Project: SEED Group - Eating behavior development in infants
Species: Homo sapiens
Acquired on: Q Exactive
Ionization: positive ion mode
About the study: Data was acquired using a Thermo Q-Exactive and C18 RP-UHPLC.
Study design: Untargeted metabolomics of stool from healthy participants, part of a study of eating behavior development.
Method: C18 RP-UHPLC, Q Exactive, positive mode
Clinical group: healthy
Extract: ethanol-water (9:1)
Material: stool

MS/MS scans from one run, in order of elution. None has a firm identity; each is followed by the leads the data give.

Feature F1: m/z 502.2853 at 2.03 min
70.0653 | 104 C4H8N+
72.0810 | 817 C4H10N+
74.0602 | 81 C3H8NO+
75.0441 | 50 C3H7O2+
87.0552 | 59 C3H7N2O+
114.0911 | 46 C6H12NO+
116.0706 | 803 C5H10NO2+
159.1128 | 1000 C7H15N2O2+
173.1283 | 133 C8H17N2O2+
187.1075 | 768 C8H15N2O3+
201.1232 | 403 C9H17N2O3+
217.1183 | 514 C9H17N2O4+
227.1028 | 70 C10H15N2O4+
241.1545 | 84 C12H21N2O3+
286.1754 | 244 C13H24N3O4+
298.1740 | 49
369.2132 | 69 C17H29N4O5+
387.2242 | 201 C17H31N4O6+
Interpretation: [M+H]+ of C22H39N5O8; a weak lead is CC(C)C(NC(=O)C(N)CO)C(=O)NC(C(=O)NC(C(=O)N1CCCC1C(=O)O)C(C)O)C(C)C or something close to it.
Structure candidates for C22H39N5O8 [M+H]+, most likely first: CC(C)C(NC(=O)C(N)CO)C(=O)NC(C(=O)NC(C(=O)N1CCCC1C(=O)O)C(C)O)C(C)C (16%); none of these (84%)

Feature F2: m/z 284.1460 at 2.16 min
57.0703 | 27 C4H9+
69.0702 | 23
71.0857 | 24
81.0699 | 22
83.0855 | 23
89.0597 | 256 C4H9O2+
90.0629 | 26
96.0443 | 76 C5H6NO+
118.0651 | 53 C8H8N+
133.0858 | 101
144.0808 | 67 C10H10N+
146.0600 | 398 C9H8NO+
147.0635 | 95
183.0776 | 28
188.0704 | 612
189.0738 | 190
239.1500 | 22
284.1461 | 1000 precursor
Interpretation: Tentative composition C12H23NNaO5+. This ion alone may not settle the call.

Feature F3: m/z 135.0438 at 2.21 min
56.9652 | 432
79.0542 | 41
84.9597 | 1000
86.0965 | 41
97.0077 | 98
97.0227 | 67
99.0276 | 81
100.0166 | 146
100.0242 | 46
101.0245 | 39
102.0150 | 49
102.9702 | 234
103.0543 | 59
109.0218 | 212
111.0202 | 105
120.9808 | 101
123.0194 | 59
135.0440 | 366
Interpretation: Likely calcium adduct ion: CaC2H11N2O2+.

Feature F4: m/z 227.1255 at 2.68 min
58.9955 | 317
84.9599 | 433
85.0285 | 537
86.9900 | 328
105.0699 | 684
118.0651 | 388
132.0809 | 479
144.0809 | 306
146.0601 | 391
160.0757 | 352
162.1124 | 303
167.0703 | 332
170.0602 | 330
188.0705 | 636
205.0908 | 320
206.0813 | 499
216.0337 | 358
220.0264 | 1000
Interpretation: By mass alone: 162.1124 C7H16NO3+, 144.0809 C10H10N+, 132.0809 C9H10N+, 118.0651 C8H8N+. Formula: undetermined. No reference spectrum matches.

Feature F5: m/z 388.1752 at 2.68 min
86.0965 | 207 C5H12N+
89.0597 | 462
116.0707 | 87 C5H10NO2+
131.0491 | 109 C9H7O+
133.0859 | 272
161.0600 | 156 C10H9O2+
167.0702 | 109 C9H11O3+
191.0702 | 562 C11H11O3+
192.0780 | 1000 C11H12O3+•
216.0333 | 413
234.0441 | 211
262.0385 | 375
280.0490 | 118
318.9034 | 88
346.8997 | 136
353.1395 | 124 C21H21O5+
364.9102 | 131
388.1754 | 798 precursor
Interpretation: Tentative composition C21H26NO6+.

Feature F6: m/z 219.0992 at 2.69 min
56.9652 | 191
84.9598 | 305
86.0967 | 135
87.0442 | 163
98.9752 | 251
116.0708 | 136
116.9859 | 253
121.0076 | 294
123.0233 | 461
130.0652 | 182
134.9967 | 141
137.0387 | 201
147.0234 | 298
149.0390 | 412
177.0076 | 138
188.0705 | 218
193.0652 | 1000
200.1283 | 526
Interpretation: By mass alone: 116.0708 C5H10NO2+, 87.0442 C4H7O2+, 86.0967 C5H12N+. Formula: undetermined. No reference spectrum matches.

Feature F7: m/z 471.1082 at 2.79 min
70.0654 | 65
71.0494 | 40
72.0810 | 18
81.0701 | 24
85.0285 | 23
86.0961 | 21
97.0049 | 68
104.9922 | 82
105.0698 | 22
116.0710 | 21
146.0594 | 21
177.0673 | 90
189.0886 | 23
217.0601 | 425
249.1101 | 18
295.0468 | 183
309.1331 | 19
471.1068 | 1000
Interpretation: By mass alone: 105.0698 C8H9+, 85.0285 C4H5O2+, 81.0701 C6H9+, 71.0494 C4H7O+, 70.0654 C4H8N+. Often a marker: 70.0654 (proline immonium); isomers are possible. Formula: undetermined. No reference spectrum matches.

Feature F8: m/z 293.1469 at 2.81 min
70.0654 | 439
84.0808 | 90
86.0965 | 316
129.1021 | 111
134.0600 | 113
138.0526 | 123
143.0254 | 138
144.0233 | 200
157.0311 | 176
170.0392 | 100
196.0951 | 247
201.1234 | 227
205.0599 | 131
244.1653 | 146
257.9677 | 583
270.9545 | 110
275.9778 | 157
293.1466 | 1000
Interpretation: By mass alone: 129.1021 C6H13N2O+, 86.0965 C5H12N+, 84.0808 C5H10N+, 70.0654 C4H8N+. Often a marker: 86.0965 (leucine or isoleucine immonium), 84.0808 (lysine or pipecolate immonium), 70.0654 (proline immonium); isomers are possible. Formula: undetermined. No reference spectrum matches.

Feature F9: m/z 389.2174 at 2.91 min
70.0654 | 132 C4H8N+
85.0285 | 182 C4H5O2+
86.0965 | 321 C5H12N+
89.0597 | 924
130.0651 | 490 C9H8N+
132.0804 | 141 C9H10N+
133.0857 | 480
144.0807 | 135 C10H10N+
159.0917 | 1000 C10H11N2+
170.0601 | 408 C11H8NO+
187.0869 | 214 C11H11N2O+
200.1436 | 336 C14H18N+
255.1488 | 653 C16H19N2O+
272.1754 | 875 C16H22N3O+
300.1700 | 178 C17H22N3O2+
347.8998 | 203
348.8966 | 140
365.9085 | 147
Interpretation: [M+H]+ of C20H28N4O4; a weak lead is CC(C)CC(NC(=O)C(N)Cc1c[nH]c2ccccc12)C(=O)NC(C)C(=O)O or something close to it.
Structure candidates for C20H28N4O4 [M+H]+, most likely first: CC(C)CC(NC(=O)C(N)Cc1c[nH]c2ccccc12)C(=O)NC(C)C(=O)O (32%); CCC(C)C(NC(=O)C(N)Cc1c[nH]c2ccccc12)C(=O)NC(C)C(=O)O (5%); none of these (63%)

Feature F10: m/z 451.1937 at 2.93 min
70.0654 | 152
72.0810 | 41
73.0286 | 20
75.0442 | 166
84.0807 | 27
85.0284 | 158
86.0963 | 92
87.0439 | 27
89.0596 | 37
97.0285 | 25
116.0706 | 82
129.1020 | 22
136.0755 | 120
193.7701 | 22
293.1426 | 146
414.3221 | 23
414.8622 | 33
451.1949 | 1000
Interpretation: By mass alone: 136.0755 C8H10NO+, 129.1020 C6H13N2O+, 116.0706 C5H10NO2+, 97.0285 C5H5O2+, 89.0596 C4H9O2+, 87.0439 C4H7O2+, 86.0963 C5H12N+, 85.0284 C4H5O2+, 84.0807 C5H10N+, 75.0442 C3H7O2+, 73.0286 C3H5O2+, 72.0810 C4H10N+, 70.0654 C4H8N+. Often a marker: 136.0755 (tyrosine immonium), 89.0596 (polyethylene glycol unit), 86.0963 (leucine or isoleucine immonium); isomers are possible. Formula: undetermined. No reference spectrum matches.

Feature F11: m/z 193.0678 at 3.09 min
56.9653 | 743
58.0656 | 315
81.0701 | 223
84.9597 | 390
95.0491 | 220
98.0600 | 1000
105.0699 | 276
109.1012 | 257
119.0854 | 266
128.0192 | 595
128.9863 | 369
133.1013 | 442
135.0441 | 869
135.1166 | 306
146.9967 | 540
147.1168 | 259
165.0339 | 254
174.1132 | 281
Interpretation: By mass alone: 119.0854 C9H11+, 105.0699 C8H9+, 98.0600 C5H8NO+, 95.0491 C6H7O+, 81.0701 C6H9+. Formula: undetermined. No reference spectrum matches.

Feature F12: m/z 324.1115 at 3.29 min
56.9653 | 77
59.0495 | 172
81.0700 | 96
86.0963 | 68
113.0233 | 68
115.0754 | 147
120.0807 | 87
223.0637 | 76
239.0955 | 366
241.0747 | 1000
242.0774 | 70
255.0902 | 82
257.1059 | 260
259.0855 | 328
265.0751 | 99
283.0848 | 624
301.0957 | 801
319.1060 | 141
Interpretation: By mass alone: 120.0807 C8H10N+, 115.0754 C6H11O2+, 113.0233 C5H5O3+, 86.0963 C5H12N+, 81.0700 C6H9+, 59.0495 C3H7O+. Formula: undetermined. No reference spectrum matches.

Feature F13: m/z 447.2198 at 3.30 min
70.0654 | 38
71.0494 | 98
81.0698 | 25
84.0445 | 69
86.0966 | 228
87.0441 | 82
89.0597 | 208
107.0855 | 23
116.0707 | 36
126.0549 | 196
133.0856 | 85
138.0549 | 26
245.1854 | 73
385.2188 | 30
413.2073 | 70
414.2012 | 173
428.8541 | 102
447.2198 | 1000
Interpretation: By mass alone: 138.0549 C7H8NO2+, 126.0549 C6H8NO2+, 116.0707 C5H10NO2+, 107.0855 C8H11+, 89.0597 C4H9O2+, 87.0441 C4H7O2+, 86.0966 C5H12N+, 84.0445 C4H6NO+, 81.0698 C6H9+, 71.0494 C4H7O+, 70.0654 C4H8N+. Often a marker: 89.0597 (polyethylene glycol unit), 86.0966 (leucine or isoleucine immonium), 84.0445 (glutamate or glutamine fragment); isomers are possible. Formula: undetermined. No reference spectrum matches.

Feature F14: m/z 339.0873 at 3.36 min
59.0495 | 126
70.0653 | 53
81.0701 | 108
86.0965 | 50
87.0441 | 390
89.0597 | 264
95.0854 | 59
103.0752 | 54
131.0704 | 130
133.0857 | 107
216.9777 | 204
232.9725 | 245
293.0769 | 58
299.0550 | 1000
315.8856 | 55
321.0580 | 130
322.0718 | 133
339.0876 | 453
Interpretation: By mass alone: 131.0704 C6H11O3+, 103.0752 C5H11O2+, 95.0854 C7H11+, 89.0597 C4H9O2+, 87.0441 C4H7O2+, 86.0965 C5H12N+, 81.0701 C6H9+, 70.0653 C4H8N+, 59.0495 C3H7O+. Often a marker: 89.0597 (polyethylene glycol unit); isomers are possible. Formula: undetermined. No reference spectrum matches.

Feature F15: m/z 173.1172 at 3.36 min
55.0547 | 76 C4H7+
56.9652 | 81
67.0546 | 241 C5H7+
69.0702 | 115 C5H9+
71.0494 | 82 C4H7O+
86.0965 | 95
93.0699 | 75 C7H9+
95.0855 | 1000 C7H11+
96.0888 | 54
99.0440 | 67 C5H7O2+
113.0961 | 60 C7H13O+
114.0914 | 89
122.0192 | 239
128.1069 | 91
131.1178 | 71
132.0036 | 68
150.0143 | 322
154.1226 | 66
Interpretation: C9H17O3+; most likely C9H16O3 as [M+H]+. No structure assigned.
Structure candidates for C9H16O3 [M+H]+, most likely first: methyl 1-hydroxy-4-methylcyclohexane-1-carboxylate, COC(=O)C1(O)CCC(C)CC1 (4%); methyl 4-hydroxy-1-methylcyclohexane-1-carboxylate, COC(=O)C1(C)CCC(O)CC1 (3%); none of these (93%)

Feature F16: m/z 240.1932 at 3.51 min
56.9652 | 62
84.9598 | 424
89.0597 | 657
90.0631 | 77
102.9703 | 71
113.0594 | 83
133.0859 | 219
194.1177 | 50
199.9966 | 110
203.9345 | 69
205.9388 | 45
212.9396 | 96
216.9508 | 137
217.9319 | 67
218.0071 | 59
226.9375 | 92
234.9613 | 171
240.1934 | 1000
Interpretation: Tentative composition C12H27NNaO2+. This ion alone may not settle the call.

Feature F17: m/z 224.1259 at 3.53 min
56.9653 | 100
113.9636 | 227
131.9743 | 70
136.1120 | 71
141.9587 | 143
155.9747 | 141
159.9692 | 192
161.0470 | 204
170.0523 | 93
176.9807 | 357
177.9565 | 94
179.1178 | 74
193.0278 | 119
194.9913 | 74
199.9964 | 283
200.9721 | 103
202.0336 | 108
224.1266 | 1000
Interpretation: Tentative composition C10H19NNaO3+. This ion alone may not settle the call. Much of the strong signal is not assigned to this ion.

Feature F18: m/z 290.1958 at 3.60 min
56.9652 | 344
67.0544 | 275 C5H7+
69.0702 | 394 C5H9+
81.0702 | 433 C6H9+
84.9599 | 435
86.0965 | 242 C5H12N+
93.0697 | 359 C7H9+
95.0854 | 294 C7H11+
98.9752 | 490
107.0854 | 381 C8H11+
109.1013 | 1000 C8H13+
116.9857 | 229
133.1012 | 517
151.1119 | 292 C10H15O+
161.0116 | 249
248.8996 | 310
266.9118 | 214
272.2586 | 794
Interpretation: Tentative composition C14H28NO5+.

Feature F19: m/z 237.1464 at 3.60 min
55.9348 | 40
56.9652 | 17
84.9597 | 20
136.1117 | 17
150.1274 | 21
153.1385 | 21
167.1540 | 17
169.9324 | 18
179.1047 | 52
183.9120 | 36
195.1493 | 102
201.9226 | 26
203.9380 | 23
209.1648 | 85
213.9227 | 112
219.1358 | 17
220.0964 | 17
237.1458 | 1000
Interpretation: Neutral losses: H2O to 219.1358. By mass alone: 167.1540 C10H19N2+. Formula: undetermined. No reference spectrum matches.

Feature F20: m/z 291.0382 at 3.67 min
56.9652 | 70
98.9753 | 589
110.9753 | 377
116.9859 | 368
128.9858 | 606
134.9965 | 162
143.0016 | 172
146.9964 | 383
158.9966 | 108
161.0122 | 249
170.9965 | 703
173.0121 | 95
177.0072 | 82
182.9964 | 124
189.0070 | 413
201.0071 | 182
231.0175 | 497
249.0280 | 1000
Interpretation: Likely calcium adduct ion: CaC9H15O8+.

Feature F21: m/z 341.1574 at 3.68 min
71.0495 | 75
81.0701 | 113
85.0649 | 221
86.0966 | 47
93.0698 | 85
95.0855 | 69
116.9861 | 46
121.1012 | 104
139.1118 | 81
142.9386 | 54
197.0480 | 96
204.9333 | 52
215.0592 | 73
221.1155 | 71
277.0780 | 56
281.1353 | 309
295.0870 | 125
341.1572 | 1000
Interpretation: Neutral losses: C2H4O2 to 281.1353. By mass alone: 139.1118 C9H15O+, 121.1012 C9H13+, 95.0855 C7H11+, 93.0698 C7H9+, 86.0966 C5H12N+, 85.0649 C5H9O+, 81.0701 C6H9+, 71.0495 C4H7O+. Often a marker: 86.0966 (leucine or isoleucine immonium); isomers are possible. Formula: undetermined. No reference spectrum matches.

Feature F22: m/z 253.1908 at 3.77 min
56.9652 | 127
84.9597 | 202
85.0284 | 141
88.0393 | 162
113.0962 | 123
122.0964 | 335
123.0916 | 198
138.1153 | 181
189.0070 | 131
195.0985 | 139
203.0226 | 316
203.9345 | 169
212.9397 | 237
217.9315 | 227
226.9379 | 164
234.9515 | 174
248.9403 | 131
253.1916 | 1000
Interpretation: The ion is C14H25N2O2+. This scan alone may not settle the call.

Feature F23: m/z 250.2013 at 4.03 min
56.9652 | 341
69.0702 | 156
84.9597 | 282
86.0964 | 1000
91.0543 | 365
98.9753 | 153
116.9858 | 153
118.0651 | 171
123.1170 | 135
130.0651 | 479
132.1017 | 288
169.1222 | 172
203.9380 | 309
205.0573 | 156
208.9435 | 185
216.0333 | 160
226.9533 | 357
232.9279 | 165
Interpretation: Tentative composition C12H28NO4+.

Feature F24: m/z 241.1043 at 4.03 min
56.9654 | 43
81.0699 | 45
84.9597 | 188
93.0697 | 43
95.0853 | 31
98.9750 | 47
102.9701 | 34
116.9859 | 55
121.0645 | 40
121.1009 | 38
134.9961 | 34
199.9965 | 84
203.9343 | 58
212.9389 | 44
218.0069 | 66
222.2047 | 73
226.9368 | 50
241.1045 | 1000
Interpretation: By mass alone: 95.0853 C7H11+, 81.0699 C6H9+. Formula: undetermined. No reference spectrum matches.

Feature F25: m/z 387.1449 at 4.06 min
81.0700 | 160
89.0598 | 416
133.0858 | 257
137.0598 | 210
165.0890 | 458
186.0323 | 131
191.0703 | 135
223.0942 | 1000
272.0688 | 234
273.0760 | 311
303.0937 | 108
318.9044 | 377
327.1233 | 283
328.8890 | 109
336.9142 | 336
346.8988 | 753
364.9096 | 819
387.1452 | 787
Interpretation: Neutral losses: C2H4O2 to 327.1233. By mass alone: 137.0598 C8H9O2+, 89.0598 C4H9O2+, 81.0700 C6H9+. Often a marker: 89.0598 (polyethylene glycol unit); isomers are possible. Formula: undetermined. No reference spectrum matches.
